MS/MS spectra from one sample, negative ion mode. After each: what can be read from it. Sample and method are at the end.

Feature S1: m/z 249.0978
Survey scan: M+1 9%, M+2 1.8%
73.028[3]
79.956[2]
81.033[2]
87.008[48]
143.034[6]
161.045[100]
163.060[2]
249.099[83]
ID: Best ion formula, uncertain: C10H17O7-. Retention 225 s.

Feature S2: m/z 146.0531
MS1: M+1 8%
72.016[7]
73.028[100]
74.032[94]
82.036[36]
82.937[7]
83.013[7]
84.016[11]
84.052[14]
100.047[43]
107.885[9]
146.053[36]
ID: Precursor loses CH2O2 to 100.047, CH2O2 + H2O to 82.036. No formula scored well. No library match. Retention 259 s.

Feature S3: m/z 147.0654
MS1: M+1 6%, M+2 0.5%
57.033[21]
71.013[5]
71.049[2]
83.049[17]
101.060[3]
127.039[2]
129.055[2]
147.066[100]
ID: Precursor loses H2O to 129.055, CH2O2 to 101.060, CH2O2 + H2O to 83.049. Composition C6H11O4-; not identified further. This scan alone may not settle the call. Retention 321 s.

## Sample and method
Sample origin: Homo sapiens
MS platform: Thermo Q Exactive HF hybrid Orbitrap
Time: infancy
Clinical group: peanut allergic
Material: feces
Sample: chromatography: HILIC; SeQuant ZIC-pHILIC (150 x 2.1 mm,5um); allergic infant: Allergic infant
Title: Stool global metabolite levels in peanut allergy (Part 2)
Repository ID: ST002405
